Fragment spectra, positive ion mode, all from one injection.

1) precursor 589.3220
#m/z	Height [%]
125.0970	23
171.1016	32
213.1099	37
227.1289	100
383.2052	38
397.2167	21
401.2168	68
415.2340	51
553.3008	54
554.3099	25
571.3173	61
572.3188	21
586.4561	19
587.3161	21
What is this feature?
Composition C29H49O12+; not identified further. This scan alone may not settle the call. It comes off at 295 s.

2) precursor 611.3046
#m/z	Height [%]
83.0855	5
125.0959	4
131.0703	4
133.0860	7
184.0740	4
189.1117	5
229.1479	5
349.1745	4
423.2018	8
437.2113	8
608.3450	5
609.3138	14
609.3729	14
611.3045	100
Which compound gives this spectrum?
Small ions: 133.0860 C6H13O3+, 131.0703 C6H11O3+, 125.0959 C8H13O+, 83.0855 C6H11+. Often a marker: 133.0860 (polyethylene glycol unit); isomers are possible. It comes off at 295 s.

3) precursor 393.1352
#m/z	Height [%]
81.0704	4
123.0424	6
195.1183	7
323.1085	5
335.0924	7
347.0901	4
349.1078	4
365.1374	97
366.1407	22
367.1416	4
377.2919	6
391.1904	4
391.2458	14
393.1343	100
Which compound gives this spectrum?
[M+H-H2O]+ of C23H22O7; probably [IIN-based: Match], C=C(C)C1Cc2c(ccc3c2OC2COc4cc(OC)c(OC)cc4C2(O)C3=O)O1 or a near isomer. This scan alone may not settle the call. Confidence 0.79. It comes off at 295 s.
Fragment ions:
  81.0704 = C6H9+
  335.0924 = C20H15O5+ loss of C3H6O
  347.0901 = C21H15O5+ loss of C2H6O
  349.1078 = C21H17O5+ loss of C2H4O
  365.1374 = C22H21O5+ loss of CO
  393.1343 = precursor
Ranked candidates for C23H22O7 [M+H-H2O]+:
  [IIN-based: Match], C=C(C)C1Cc2c(ccc3c2OC2COc4cc(OC)c(OC)cc4C2(O)C3=O)O1 23%
  Sarcolobine, COc1cc2c(cc1OC)C1(O)C(=O)c3ccc4c(c3OC1CO2)C1C(O4)C1(C)C 8%
  Tephrosin, COc1cc2c(cc1OC)C1(O)C(=O)c3ccc4c(c3OC1CO2)C=CC(C)(C)O4 7%
  COc1cc2c(cc1OC)C1(O)C(=O)c3ccc4oc(C(C)C)cc4c3OC1CO2 4%
  COc1cc2c(cc1OC)C1(O)C(=O)c3ccc4c(c3OC1CO2)C(C)(C)C=CO4 4%
  none of these 54%

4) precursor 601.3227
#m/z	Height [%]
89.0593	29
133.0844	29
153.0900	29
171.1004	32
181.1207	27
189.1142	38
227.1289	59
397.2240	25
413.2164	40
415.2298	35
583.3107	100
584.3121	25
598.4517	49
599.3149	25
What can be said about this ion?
Composition C30H49O12+; not identified further. This scan alone may not settle the call. It comes off at 296 s.

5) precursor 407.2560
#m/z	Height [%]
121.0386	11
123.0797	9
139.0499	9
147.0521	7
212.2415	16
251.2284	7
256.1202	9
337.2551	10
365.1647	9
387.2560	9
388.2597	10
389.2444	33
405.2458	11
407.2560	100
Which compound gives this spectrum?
Neutral losses: H2O to 389.2444. Small ions: 139.0499 C6H7N2O2+. It comes off at 296 s.

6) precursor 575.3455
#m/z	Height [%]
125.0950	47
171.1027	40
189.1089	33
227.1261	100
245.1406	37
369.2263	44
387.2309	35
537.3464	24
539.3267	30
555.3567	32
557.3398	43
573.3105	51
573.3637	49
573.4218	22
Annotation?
Tentative composition C29H51O11+. This scan alone may not settle the call. It comes off at 297 s.

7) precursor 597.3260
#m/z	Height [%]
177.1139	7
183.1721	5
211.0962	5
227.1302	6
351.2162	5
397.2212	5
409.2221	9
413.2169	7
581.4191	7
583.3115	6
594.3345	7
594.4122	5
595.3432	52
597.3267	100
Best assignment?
Composition C29H50NaO11+; not identified further. This scan alone may not settle the call. It comes off at 298 s.

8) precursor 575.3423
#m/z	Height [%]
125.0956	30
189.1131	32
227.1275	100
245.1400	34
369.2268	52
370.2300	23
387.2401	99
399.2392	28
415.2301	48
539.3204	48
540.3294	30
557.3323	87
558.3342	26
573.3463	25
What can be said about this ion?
Composition C29H51O11+; not identified further. This scan alone may not settle the call. It comes off at 298 s.

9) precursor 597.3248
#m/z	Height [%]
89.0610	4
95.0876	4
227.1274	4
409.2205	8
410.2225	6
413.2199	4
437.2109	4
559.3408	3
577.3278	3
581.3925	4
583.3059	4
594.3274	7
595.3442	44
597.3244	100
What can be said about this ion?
Composition C29H50NaO11+; not identified further. This scan alone may not settle the call. It comes off at 298 s.

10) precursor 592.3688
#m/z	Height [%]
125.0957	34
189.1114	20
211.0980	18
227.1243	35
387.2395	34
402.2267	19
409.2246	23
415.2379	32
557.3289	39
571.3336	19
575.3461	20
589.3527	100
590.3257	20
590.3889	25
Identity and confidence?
Composition C29H54NO11+; not identified further. This scan alone may not settle the call. It comes off at 298 s.

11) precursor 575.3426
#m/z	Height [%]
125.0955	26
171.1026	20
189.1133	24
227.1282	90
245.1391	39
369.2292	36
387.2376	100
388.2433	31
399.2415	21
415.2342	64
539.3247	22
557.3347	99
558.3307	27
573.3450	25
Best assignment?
Tentative composition C29H51O11+. Another ion of the same compound would help confirm this. It comes off at 299 s.

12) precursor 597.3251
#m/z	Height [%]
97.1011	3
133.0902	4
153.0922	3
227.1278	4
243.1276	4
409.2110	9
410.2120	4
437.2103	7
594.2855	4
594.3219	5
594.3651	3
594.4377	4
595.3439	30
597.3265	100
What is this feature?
Composition C29H50NaO11+; not identified further. This scan alone may not settle the call. It comes off at 299 s.

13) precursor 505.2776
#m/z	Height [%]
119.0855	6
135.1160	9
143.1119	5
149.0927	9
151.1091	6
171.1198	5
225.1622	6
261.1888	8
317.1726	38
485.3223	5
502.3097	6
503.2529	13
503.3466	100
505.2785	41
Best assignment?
Tentative composition C26H42NaO8+. It comes off at 299 s.

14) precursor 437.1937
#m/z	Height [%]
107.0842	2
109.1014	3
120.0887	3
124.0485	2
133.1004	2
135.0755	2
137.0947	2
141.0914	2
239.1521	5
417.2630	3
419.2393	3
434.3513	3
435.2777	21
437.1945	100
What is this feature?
Tentative composition C24H30NaO6+. This scan alone may not settle the call. It comes off at 300 s.

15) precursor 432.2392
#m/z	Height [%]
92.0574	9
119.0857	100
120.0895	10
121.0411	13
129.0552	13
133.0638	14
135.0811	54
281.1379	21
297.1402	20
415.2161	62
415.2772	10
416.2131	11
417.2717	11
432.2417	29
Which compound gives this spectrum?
Tentative composition C24H34NO6+. Confidence 0.73. It comes off at 302 s.
Fragment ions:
  119.0857 = C9H11+
  129.0552 = C6H9O3+
  133.0638 = C9H9O+
  135.0811 = C9H11O+
  281.1379 = C15H21O5+ loss of C9H13NO
  432.2417 = precursor

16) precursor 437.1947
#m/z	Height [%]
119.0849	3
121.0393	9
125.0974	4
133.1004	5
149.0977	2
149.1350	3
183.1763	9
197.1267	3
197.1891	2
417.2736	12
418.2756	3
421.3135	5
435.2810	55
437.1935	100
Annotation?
Tentative composition C24H30NaO6+. This scan alone may not settle the call. It comes off at 302 s.

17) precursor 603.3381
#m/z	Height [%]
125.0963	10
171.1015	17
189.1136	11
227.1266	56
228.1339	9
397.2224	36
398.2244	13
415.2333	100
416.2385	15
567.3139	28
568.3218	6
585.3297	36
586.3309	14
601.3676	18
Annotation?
Tentative composition C30H51O12+. It comes off at 303 s.
Fragment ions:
  125.0963 = C8H13O+
  171.1015 = C9H15O3+
  397.2224 = C21H33O7+
  415.2333 = C21H35O8+ loss of C9H16O4
  567.3139 = C30H47O10+ loss of 2 H2O

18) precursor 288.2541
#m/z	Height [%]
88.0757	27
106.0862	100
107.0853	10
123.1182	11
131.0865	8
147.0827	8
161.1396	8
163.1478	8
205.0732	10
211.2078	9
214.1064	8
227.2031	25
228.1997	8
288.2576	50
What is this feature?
Small ions: 106.0862 C4H12NO2+, 88.0757 C4H10NO+. It comes off at 303 s.

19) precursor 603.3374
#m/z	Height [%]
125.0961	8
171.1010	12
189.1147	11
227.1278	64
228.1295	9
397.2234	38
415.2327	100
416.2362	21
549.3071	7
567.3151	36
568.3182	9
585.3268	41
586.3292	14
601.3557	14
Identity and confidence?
Tentative composition C30H51O12+. It comes off at 304 s.
Fragment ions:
  125.0961 = C8H13O+
  171.1010 = C9H15O3+
  227.1278 = C12H19O4+
  397.2234 = C21H33O7+
  415.2327 = C21H35O8+ loss of C9H16O4
  549.3071 = C30H45O9+ loss of 3 H2O
  567.3151 = C30H47O10+ loss of 2 H2O
  585.3268 = C30H49O11+ loss of H2O

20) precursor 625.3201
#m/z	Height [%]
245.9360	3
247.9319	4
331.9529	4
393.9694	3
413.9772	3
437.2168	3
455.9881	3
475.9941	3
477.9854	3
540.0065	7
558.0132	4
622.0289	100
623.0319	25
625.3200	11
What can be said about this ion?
Tentative composition C30H50NaO12+. Another ion of the same compound would help confirm this. Some main peaks are unassigned, so the spectrum may be mixed. It comes off at 304 s.

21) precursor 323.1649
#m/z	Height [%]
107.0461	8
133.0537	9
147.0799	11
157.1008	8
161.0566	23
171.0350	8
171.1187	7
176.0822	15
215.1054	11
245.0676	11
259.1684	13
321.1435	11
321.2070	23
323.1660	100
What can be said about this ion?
Small ions: 157.1008 C12H13+. It comes off at 304 s.

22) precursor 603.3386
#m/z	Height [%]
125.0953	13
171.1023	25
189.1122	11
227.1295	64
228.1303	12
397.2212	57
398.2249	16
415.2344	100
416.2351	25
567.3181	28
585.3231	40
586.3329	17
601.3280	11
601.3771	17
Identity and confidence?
Tentative composition C30H51O12+. Another ion of the same compound would help confirm this. It comes off at 305 s.

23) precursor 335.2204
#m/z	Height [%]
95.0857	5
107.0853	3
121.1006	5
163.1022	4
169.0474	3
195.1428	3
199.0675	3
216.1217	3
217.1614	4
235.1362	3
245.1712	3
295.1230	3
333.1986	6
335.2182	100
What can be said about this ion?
Tentative composition C18H32NaO4+. This scan alone may not settle the call. It comes off at 305 s.

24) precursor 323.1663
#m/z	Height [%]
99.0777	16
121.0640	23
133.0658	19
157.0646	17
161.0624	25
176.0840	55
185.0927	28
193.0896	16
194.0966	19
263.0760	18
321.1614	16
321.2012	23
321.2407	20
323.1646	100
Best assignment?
Unassigned. It comes off at 305 s.

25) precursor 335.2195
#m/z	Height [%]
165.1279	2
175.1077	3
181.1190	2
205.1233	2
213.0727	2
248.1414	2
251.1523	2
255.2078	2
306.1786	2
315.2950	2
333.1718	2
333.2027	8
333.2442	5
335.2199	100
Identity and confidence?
Tentative composition C18H32NaO4+. It comes off at 306 s.

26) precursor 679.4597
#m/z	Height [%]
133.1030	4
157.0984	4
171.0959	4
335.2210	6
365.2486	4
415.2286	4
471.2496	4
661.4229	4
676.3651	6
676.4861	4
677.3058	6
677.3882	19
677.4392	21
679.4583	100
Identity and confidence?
Tentative composition C33H68NaO12+. Another ion of the same compound would help confirm this. It comes off at 307 s.

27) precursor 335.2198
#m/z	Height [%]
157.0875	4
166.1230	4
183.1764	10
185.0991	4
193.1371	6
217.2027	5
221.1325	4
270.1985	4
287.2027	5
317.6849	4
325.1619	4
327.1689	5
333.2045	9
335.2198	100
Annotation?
Tentative composition C18H32NaO4+. This scan alone may not settle the call. It comes off at 307 s.

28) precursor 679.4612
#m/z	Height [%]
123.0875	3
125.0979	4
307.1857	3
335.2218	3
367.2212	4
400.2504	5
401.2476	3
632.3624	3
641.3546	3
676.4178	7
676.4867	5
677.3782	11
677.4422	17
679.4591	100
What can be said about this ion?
Tentative composition C33H68NaO12+. Another ion of the same compound would help confirm this. It comes off at 308 s.

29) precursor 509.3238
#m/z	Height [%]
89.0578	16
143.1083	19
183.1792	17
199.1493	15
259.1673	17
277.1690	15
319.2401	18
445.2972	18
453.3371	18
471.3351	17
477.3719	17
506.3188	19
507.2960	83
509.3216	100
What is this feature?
Tentative composition C30H46NaO5+. Some main peaks are unassigned, so the spectrum may be mixed. It comes off at 311 s.
